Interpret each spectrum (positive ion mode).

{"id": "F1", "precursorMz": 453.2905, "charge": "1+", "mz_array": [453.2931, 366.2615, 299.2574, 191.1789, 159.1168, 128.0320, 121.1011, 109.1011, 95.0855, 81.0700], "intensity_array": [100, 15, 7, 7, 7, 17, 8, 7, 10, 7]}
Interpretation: Fragments with one fitting formula: 159.1168 C12H15+, 121.1011 C9H13+, 109.1011 C8H13+, 95.0855 C7H11+, 81.0700 C6H9+. RT = 5.2 min

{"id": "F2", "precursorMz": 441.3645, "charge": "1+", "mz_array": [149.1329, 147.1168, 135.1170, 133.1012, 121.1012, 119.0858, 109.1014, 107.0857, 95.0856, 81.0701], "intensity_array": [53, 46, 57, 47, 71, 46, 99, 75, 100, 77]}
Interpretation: Fragments with one fitting formula: 149.1329 C11H17+, 147.1168 C11H15+, 135.1170 C10H15+, 133.1012 C10H13+, 121.1012 C9H13+, 119.0858 C9H11+, 109.1014 C8H13+, 107.0857 C8H11+, 95.0856 C7H11+, 81.0701 C6H9+. RT = 5.4 min

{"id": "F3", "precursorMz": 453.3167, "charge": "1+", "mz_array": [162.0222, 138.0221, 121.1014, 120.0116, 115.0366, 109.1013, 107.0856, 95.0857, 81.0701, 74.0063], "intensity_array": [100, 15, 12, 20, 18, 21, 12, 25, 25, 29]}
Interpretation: Tentative composition C24H46NaO6+. A better scan would help confirm this. Some main peaks are unassigned, so the spectrum may be mixed. RT = 5.3 min

{"id": "F4", "precursorMz": 394.2781, "charge": "1+", "mz_array": [149.1326, 135.1168, 123.1167, 122.0270, 121.1012, 109.1012, 107.0856, 95.0856, 81.0701, 69.0702], "intensity_array": [44, 34, 41, 90, 48, 56, 46, 78, 100, 30], "assignment": ["C11H17+", "C10H15+", "C9H15+", "C3H8NO2S+", "C9H13+", "C8H13+", "C8H11+", "C7H11+", "C6H9+", "C5H9+"]}
Interpretation: [M+H]+ of C23H39NO2S; best candidate, uncertain: S-geranylgeranyl-cysteine, CC(C)=CCCC(C)=CCCC(C)=CCCC(C)=CCSCC(N)C(=O)O. RT = 5.2 min.
Chance of each structure for C23H39NO2S [M+H]+: S-geranylgeranyl-cysteine, CC(C)=CCCC(C)=CCCC(C)=CCCC(C)=CCSCC(N)C(=O)O (0.59); CC(C)=CCCC(C)=CCC(C=C(C)CCC=C(C)C)SCC(N)C(=O)O (0.06); CC(C)=CCCC(C)=CCCC(C)=CCCC(C)=CCNC(CS)C(=O)O (0.05); CC(C)=CCCC(C)=CCCC(C)=CCCC(C)=CCOC(=O)C(N)CS (0.03); none of these (0.27)

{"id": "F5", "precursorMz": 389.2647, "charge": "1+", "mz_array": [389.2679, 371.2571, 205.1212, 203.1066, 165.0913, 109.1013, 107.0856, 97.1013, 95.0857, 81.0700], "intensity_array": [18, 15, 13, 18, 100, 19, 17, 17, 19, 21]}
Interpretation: Tentative formulas, best first: C19H37N2O6+ (90% of fragment height); C22H38NaO4+ (96% of fragment height). The first would be C19H36N2O6 as [M+H]+. If C19H37N2O6+: fragments: 203.1066 C13H15O2+, 165.0913 C10H13O2+, 109.1013 C8H13+, 107.0856 C8H11+, 97.1013 C7H13+, 95.0857 C7H11+, 81.0700 C6H9+. RT = 5.2 min

{"id": "F6", "precursorMz": 332.3303, "charge": "1+", "mz_array": [332.3312, 241.2724, 240.2688, 119.0854, 95.0856, 92.0577, 91.0544, 81.0702, 58.0657, 57.0704], "intensity_array": [100, 4, 24, 3, 3, 4, 52, 3, 20, 2], "assignment": ["C23H42N+ precursor", "", "C16H34N+ (C7H8 lost)", "C9H11+", "C7H11+", "", "C7H7+", "C6H9+", "C3H8N+", ""]}
Interpretation: [M]+ of C23H42N; probably Benzyl-dimethyl-tetradecylammonium, CCCCCCCCCCCCCC[N+](C)(C)Cc1ccccc1 or a near isomer. Class: Benzene and substituted derivatives. RT = 5.4 min.
Chance of each structure for C23H42N [M]+: Benzyl-dimethyl-tetradecylammonium, CCCCCCCCCCCCCC[N+](C)(C)Cc1ccccc1 (0.82); none of these (0.18)

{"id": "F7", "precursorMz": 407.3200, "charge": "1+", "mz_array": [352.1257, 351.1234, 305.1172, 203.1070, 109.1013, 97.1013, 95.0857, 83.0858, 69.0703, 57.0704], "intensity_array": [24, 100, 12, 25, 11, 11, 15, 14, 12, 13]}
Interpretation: Fragments with one fitting formula: 109.1013 C8H13+, 97.1013 C7H13+, 95.0857 C7H11+, 83.0858 C6H11+, 69.0703 C5H9+, 57.0704 C4H9+. RT = 5.3 min

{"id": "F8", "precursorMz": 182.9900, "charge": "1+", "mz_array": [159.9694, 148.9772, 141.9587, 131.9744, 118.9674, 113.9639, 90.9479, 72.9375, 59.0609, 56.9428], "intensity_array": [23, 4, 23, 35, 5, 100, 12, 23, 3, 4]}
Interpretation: Likely inorganic or metal-containing ion. RT = 5.3 min

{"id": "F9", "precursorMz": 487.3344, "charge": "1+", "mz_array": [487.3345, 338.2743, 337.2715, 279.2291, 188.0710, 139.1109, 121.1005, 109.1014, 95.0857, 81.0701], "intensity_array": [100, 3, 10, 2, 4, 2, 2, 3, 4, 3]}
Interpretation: Fragments with one fitting formula: 121.1005 C9H13+, 109.1014 C8H13+, 95.0857 C7H11+, 81.0701 C6H9+. RT = 5.4 min

{"id": "F10", "precursorMz": 542.4262, "charge": "1+", "mz_array": [371.2263, 177.1129, 133.0860, 95.0857, 89.0599, 87.0443, 85.1014, 71.0859, 69.0453, 57.0705], "intensity_array": [5, 18, 62, 5, 100, 5, 24, 25, 5, 22], "assignment": ["C16H35O9+ (C11H25N lost)", "C8H17O4+", "C6H13O3+", "C7H11+", "C4H9O2+", "C4H7O2+", "C6H13+", "C5H11+", "", "C4H9+"]}
Interpretation: [M+NH4]+ of C27H56O9; a weak lead is CCCCCCCCCCCOCCOCCOCCOCCOCCOCCOCCOCCO or something close to it. Class: Organooxygen compounds. RT = 5.4 min.
Chance of each structure for C27H56O9 [M+NH4]+: CCCCCCCCCCCOCCOCCOCCOCCOCCOCCOCCOCCO (0.60); none of these (0.40)

{"id": "F11", "precursorMz": 410.3500, "charge": "1+", "mz_array": [393.3211, 239.1490, 177.1124, 133.0860, 109.1012, 89.0599, 85.1013, 81.0703, 71.0859, 57.0704], "intensity_array": [16, 35, 11, 58, 4, 100, 17, 6, 19, 23], "assignment": ["C21H45O6+ (NH3 lost)", "C10H23O6+ (C11H25N lost)", "", "", "C8H13+", "", "C6H13+", "C6H9+", "C5H11+", "C4H9+"]}
Interpretation: [M+NH4]+ of C21H44O6; a weak lead is 2-[2-[2-[2-(2-undecoxyethoxy)ethoxy]ethoxy]ethoxy]ethanol, CCCCCCCCCCCOCCOCCOCCOCCOCCO or something close to it. Class: Organooxygen compounds. RT = 5.4 min.
Chance of each structure for C21H44O6 [M+NH4]+: 2-[2-[2-[2-(2-undecoxyethoxy)ethoxy]ethoxy]ethoxy]ethanol, CCCCCCCCCCCOCCOCCOCCOCCOCCO (0.56); CC(C)CCCCCCCCOCCOCCOCCOCCOCCO (0.06); CCCCCCCC(C)CCOCCOCCOCCOCCOCCO (0.05); CCC(C)CCCCCCCOCCOCCOCCOCCOCCO (0.05); none of these (0.28)

{"id": "F12", "precursorMz": 481.3653, "charge": "1+", "mz_array": [481.3668, 341.3055, 166.0947, 165.0913, 126.0219, 109.1012, 95.0856, 89.0599, 81.0702, 59.0497], "intensity_array": [100, 9, 31, 71, 9, 8, 8, 12, 9, 10], "assignment": ["C30H50NaO3+ precursor", "C21H41O3+ (C9H9Na lost)", "", "C10H13O2+", "", "C8H13+", "C7H11+", "", "C6H9+", "C3H7O+"]}
Interpretation: Tentative composition C30H50NaO3+. RT = 5.4 min

{"id": "F13", "precursorMz": 194.1169, "charge": "1+", "mz_array": [194.1173, 137.1327, 135.0442, 123.1169, 109.1013, 95.0856, 81.0701, 69.0703, 67.0547, 58.0657], "intensity_array": [100, 24, 49, 42, 52, 69, 56, 11, 17, 17], "assignment": ["C11H16NO2+ precursor", "", "C8H7O2+ (C3H9N lost)", "C9H15+ (C2HNO2 lost)", "C8H13+ (C3H3NO2 lost)", "C7H11+ (C4H5NO2 lost)", "C6H9+ (C5H7NO2 lost)", "C5H9+ (C6H7NO2 lost)", "C5H7+ (C6H9NO2 lost)", "C3H8N+ (C8H8O2 lost)"]}
Interpretation: Ion C11H16NO2+, likely [M+H]+ of C11H15NO2; structure open. RT = 5.3 min

{"id": "F14", "precursorMz": 407.1848, "charge": "1+", "mz_array": [352.1274, 351.1231, 333.1129, 305.1169, 203.1069, 191.0344, 149.0234, 95.0856, 81.0701, 69.0451], "intensity_array": [26, 100, 10, 12, 25, 11, 10, 9, 9, 8], "assignment": ["", "C21H19O5+ (C4H8 lost)", "C21H17O4+ (C4H10O lost)", "C20H17O3+ (C5H10O2 lost)", "C13H15O2+", "C10H7O4+", "C8H5O3+", "C7H11+", "C6H9+", ""]}
Interpretation: Tentative composition C25H27O5+. RT = 5.3 min

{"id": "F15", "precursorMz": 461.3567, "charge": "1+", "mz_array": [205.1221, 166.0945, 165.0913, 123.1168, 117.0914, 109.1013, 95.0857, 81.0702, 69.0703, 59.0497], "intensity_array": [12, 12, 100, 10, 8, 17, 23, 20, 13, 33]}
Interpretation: Fragments with one fitting formula: 123.1168 C9H15+, 117.0914 C6H13O2+, 109.1013 C8H13+, 95.0857 C7H11+, 81.0702 C6H9+, 69.0703 C5H9+, 59.0497 C3H7O+. Tentative formulas, best first: C24H49N2O6+ (100% of fragment height). RT = 5.3 min

{"id": "F16", "precursorMz": 398.3270, "charge": "1+", "mz_array": [398.3282, 380.3167, 379.3141, 135.1166, 121.1015, 119.0853, 109.1013, 95.0856, 85.0286, 81.0699], "intensity_array": [52, 51, 100, 13, 13, 14, 21, 21, 83, 17], "assignment": ["C23H44NO4+ precursor", "C23H42NO3+ (H2O lost)", "", "C10H15+", "C9H13+", "C9H11+", "C8H13+", "C7H11+", "C4H5O2+", "C6H9+"]}
Interpretation: Tentative composition C23H44NO4+. RT = 5.2 min

{"id": "F17", "precursorMz": 304.2990, "charge": "1+", "mz_array": [304.2995, 213.2413, 212.2376, 105.0700, 92.0575, 91.0544, 90.9768, 81.0702, 67.0547, 58.0657], "intensity_array": [100, 4, 25, 3, 3, 50, 9, 4, 3, 15], "assignment": ["C21H38N+ precursor", "", "C14H30N+ (C7H8 lost)", "C8H9+ (C13H29N lost)", "", "C7H7+", "", "C6H9+", "C5H7+", "C3H8N+"]}
Interpretation: [M]+ of C21H38N; probably Benzododecinium, CCCCCCCCCCCC[N+](C)(C)Cc1ccccc1 or a near isomer. Class: Benzene and substituted derivatives. RT = 5.3 min.
Chance of each structure for C21H38N [M]+: Benzododecinium, CCCCCCCCCCCC[N+](C)(C)Cc1ccccc1 (0.77); none of these (0.23)

{"id": "F18", "precursorMz": 586.4500, "charge": "1+", "mz_array": [177.1121, 133.0860, 95.0860, 89.0599, 87.0443, 85.1015, 81.0700, 71.0860, 59.0496, 57.0705], "intensity_array": [11, 60, 11, 100, 23, 24, 13, 28, 8, 30], "assignment": ["C8H17O4+", "C6H13O3+", "C7H11+", "C4H9O2+", "C4H7O2+", "C6H13+", "C6H9+", "C5H11+", "C3H7O+", "C4H9+"]}
Interpretation: [M+NH4]+ of C29H60O10; a weak lead is CCCCCCCCCCCOCCOCCOCCOCCOCCOCCOCCOCCOCCO or something close to it. Class: Organooxygen compounds. RT = 5.4 min.
Chance of each structure for C29H60O10 [M+NH4]+: CCCCCCCCCCCOCCOCCOCCOCCOCCOCCOCCOCCOCCO (0.51); none of these (0.49)

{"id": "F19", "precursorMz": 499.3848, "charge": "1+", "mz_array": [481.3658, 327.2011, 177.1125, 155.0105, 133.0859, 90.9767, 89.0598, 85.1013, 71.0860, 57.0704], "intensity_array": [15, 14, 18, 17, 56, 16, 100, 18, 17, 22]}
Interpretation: Fragments with one fitting formula: 89.0598 C4H9O2+, 85.1013 C6H13+, 71.0860 C5H11+, 57.0704 C4H9+. RT = 5.3 min

{"id": "F20", "precursorMz": 389.2700, "charge": "1+", "mz_array": [372.2631, 205.1223, 177.0913, 165.0912, 164.0833, 109.1011, 107.0856, 95.0856, 81.0701, 69.0703], "intensity_array": [13, 16, 12, 100, 12, 21, 13, 27, 21, 14], "assignment": ["", "C13H17O2+ (C11H20O2 lost)", "C11H13O2+", "C10H13O2+", "C10H12O2+•", "C8H13+", "C8H11+", "C7H11+", "C6H9+", "C5H9+"]}
Interpretation: Ion C24H37O4+, likely [M+H]+ of C24H36O4; structure open. A better scan would help confirm this. RT = 5.5 min

{"id": "F21", "precursorMz": 394.3286, "charge": "1+", "mz_array": [394.3297, 353.1786, 335.1652, 304.2611, 126.0223, 123.1170, 109.1011, 95.0855, 81.0701, 58.0657], "intensity_array": [100, 6, 10, 7, 3, 3, 7, 6, 7, 8], "assignment": ["C22H45NNaO3+ precursor", "", "", "C18H35NNaO+ (C4H10O2 lost)", "", "C9H15+", "C8H13+", "C7H11+", "C6H9+", "C3H8N+"]}
Interpretation: Composition C22H45NNaO3+; not identified further. Another ion of the same compound would help confirm this. RT = 5.3 min

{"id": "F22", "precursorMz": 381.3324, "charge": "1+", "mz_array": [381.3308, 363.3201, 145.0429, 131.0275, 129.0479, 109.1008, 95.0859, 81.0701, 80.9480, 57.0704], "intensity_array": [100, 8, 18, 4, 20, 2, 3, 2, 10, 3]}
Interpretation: Fragments with one fitting formula: 109.1008 C8H13+, 95.0859 C7H11+, 81.0701 C6H9+, 57.0704 C4H9+. RT = 5.4 min

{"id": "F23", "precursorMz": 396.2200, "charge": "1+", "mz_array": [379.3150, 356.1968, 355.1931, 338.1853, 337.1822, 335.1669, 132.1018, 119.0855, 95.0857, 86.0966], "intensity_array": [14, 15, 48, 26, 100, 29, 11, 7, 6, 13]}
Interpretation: Tentative formulas, best first: C21H34NO4S+ (75% of fragment height). The first would be C21H33NO4S as [M+H]+. If C21H34NO4S+: main product ions: 355.1931 C19H31O4S+, 337.1822 C19H29O3S+, 335.1669 C19H27O3S+, 132.1018 C6H14NO2+, 119.0855 C9H11+, 95.0857 C7H11+, 86.0966 C5H12N+. RT = 5.4 min

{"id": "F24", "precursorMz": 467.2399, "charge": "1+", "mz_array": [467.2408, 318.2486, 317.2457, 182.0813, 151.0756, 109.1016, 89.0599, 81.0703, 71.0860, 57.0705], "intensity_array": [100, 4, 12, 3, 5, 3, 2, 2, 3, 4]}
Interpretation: Fragments with one fitting formula: 109.1016 C8H13+, 89.0599 C4H9O2+, 81.0703 C6H9+, 71.0860 C5H11+, 57.0705 C4H9+. RT = 5.4 min

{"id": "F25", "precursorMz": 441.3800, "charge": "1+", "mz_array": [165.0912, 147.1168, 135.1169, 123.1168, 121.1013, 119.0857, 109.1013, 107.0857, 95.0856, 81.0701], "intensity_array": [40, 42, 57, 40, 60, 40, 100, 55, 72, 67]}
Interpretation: Fragments with one fitting formula: 147.1168 C11H15+, 135.1169 C10H15+, 123.1168 C9H15+, 121.1013 C9H13+, 119.0857 C9H11+, 109.1013 C8H13+, 107.0857 C8H11+, 95.0856 C7H11+, 81.0701 C6H9+. RT = 5.4 min

{"id": "F26", "precursorMz": 515.3800, "charge": "1+", "mz_array": [515.3776, 497.3566, 342.3094, 126.0220, 123.1168, 95.0857, 93.0699, 81.0702, 69.0703, 59.0609], "intensity_array": [100, 9, 2, 7, 4, 4, 3, 7, 2, 3], "assignment": ["C26H51N4O6+ precursor", "", "", "", "C9H15+", "C7H11+", "C7H9+", "C6H9+", "C5H9+", "C2H7N2+"]}
Interpretation: Tentative composition C26H51N4O6+. A better scan would help confirm this. RT = 5.2 min

{"id": "F27", "precursorMz": 445.2579, "charge": "1+", "mz_array": [237.1115, 198.0844, 197.0810, 165.0911, 151.0759, 135.1168, 109.1015, 107.0854, 95.0856, 81.0701], "intensity_array": [9, 10, 100, 27, 14, 12, 12, 12, 13, 19], "assignment": ["C13H17O4+", "", "C10H13O4+", "C10H13O2+", "C9H11O2+", "C10H15+", "C8H13+", "C8H11+", "C7H11+", "C6H9+"]}
Interpretation: Tentative composition C26H37O6+. RT = 5.4 min

{"id": "F28", "precursorMz": 454.3700, "charge": "1+", "mz_array": [437.3478, 283.1750, 177.1126, 155.0107, 133.0861, 95.0856, 89.0599, 85.1013, 71.0859, 57.0704], "intensity_array": [15, 23, 14, 22, 49, 14, 100, 17, 20, 28], "assignment": ["C23H49O7+ (NH3 lost)", "C12H27O7+ (C11H25N lost)", "C8H17O4+", "", "C6H13O3+", "C7H11+", "C4H9O2+", "C6H13+", "C5H11+", "C4H9+"]}
Interpretation: [M+NH4]+ of C23H48O7; a weak lead is CCCCCCCCCCCOCCOCCOCCOCCOCCOCCO or something close to it. Class: Organooxygen compounds. RT = 5.4 min.
Chance of each structure for C23H48O7 [M+NH4]+: CCCCCCCCCCCOCCOCCOCCOCCOCCOCCO (0.60); none of these (0.40)

{"id": "F29", "precursorMz": 441.2251, "charge": "1+", "mz_array": [441.2256, 165.0913, 135.1169, 121.1011, 109.1013, 107.0856, 95.0857, 93.0701, 81.0702, 69.0704], "intensity_array": [100, 30, 9, 9, 15, 10, 13, 8, 13, 9], "assignment": ["C24H34NaO6+ precursor", "C10H13O2+", "C10H15+", "C9H13+", "C8H13+", "C8H11+", "C7H11+", "C7H9+", "C6H9+", "C5H9+"]}
Interpretation: Tentative composition C24H34NaO6+. RT = 5.3 min

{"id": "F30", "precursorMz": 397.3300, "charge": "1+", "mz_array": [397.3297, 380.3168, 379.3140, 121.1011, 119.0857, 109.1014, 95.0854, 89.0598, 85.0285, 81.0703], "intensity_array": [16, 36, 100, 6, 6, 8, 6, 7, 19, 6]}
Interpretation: Fragments with one fitting formula: 121.1011 C9H13+, 119.0857 C9H11+, 109.1014 C8H13+, 95.0854 C7H11+, 89.0598 C4H9O2+, 85.0285 C4H5O2+, 81.0703 C6H9+. RT = 5.2 min

{"id": "F31", "precursorMz": 546.3519, "charge": "1+", "mz_array": [546.3577, 488.2849, 487.2794, 343.2225, 151.0756, 146.9821, 104.1071, 89.0599, 86.0968, 69.0452], "intensity_array": [15, 11, 34, 25, 32, 15, 100, 9, 12, 35], "assignment": ["C26H54NNaO7P+ precursor", "", "C23H45NaO7P+ (C3H9N lost)", "", "C9H11O2+", "C2H5NaO4P+", "C5H14NO+", "", "C5H12N+", ""]}
Interpretation: Probably LPC 18:0, C26H54NO7P, as [M+Na]+. RT = 5.4 min

{"id": "F32", "precursorMz": 524.4282, "charge": "1+", "mz_array": [425.3410, 184.0732, 165.0913, 135.1170, 123.1171, 109.1014, 104.1073, 95.0857, 81.0703, 69.0703], "intensity_array": [26, 23, 100, 17, 19, 27, 19, 29, 21, 17], "assignment": ["C29H45O2+ (C2H13NO3 lost)", "C9H12O4+•", "C10H13O2+", "C10H15+", "C9H15+", "C8H13+", "", "C7H11+", "C6H9+", "C5H9+"]}
Interpretation: Ion C31H58NO5+, likely [M+NH4]+ of C31H54O5; structure open. RT = 5.3 min

{"id": "F33", "precursorMz": 235.1694, "charge": "1+", "mz_array": [235.1693, 180.1101, 179.1067, 123.0440, 58.0737, 57.0704], "intensity_array": [100, 3, 23, 1, 1, 16], "assignment": ["C15H23O2+ precursor", "", "C11H15O2+ (*c1cc(C=O)cc(C(C)(C)C)c1O)", "C7H7O2+ (C8H16 lost)", "", "C4H9+ (*C(C)(C)C)"]}
Interpretation: Likely 3,5-Ditert-butyl-4-hydroxybenzaldehyde, CC(C)(C)c1cc(C=O)cc(C(C)(C)C)c1O (C15H22O2, [M+H]+). RT = 5.2 min.
Chance of each structure for C15H22O2 [M+H]+: 3,5-Ditert-butyl-4-hydroxybenzaldehyde, CC(C)(C)c1cc(C=O)cc(C(C)(C)C)c1O (0.88); 3,5-Di-tert-butylsalicylaldehyde, CC(C)(C)c1cc(C=O)c(O)c(C(C)(C)C)c1 (0.06); none of these (0.06)

{"id": "F34", "precursorMz": 297.2403, "charge": "1+", "mz_array": [279.2262, 278.2476, 147.1171, 109.1014, 99.0805, 95.0856, 81.0702, 71.0859, 67.0547, 57.0705], "intensity_array": [42, 100, 39, 32, 52, 64, 53, 73, 26, 20], "assignment": ["", "", "C11H15+ (C7H18O3 lost)", "C8H13+ (C10H20O3 lost)", "C6H11O+ (C12H22O2 lost)", "C7H11+", "C6H9+", "C5H11+", "C5H7+", "C4H9+"]}
Interpretation: Composition C18H33O3+; not identified further. RT = 5.3 min

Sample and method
Source: Mus musculus
Acquired on: Q Exactive
Preparation in this study: Fecal samples extracted and analysed by C18 reversed-phase UHPLC on a Thermo Q Exactive, positive-mode LC-MS/MS.
Sample metadata: method: C18 RP UHPLC, Q Exactive, positive mode; time: day 4 of sleep disruption; medium: high-fat diet; latitude and longitude as deposited: 42.06 N, 87.67 W; material: feces; treatment: control (no sleep disruption); strain: C57BL/6N
Title: ONR MouseStudy
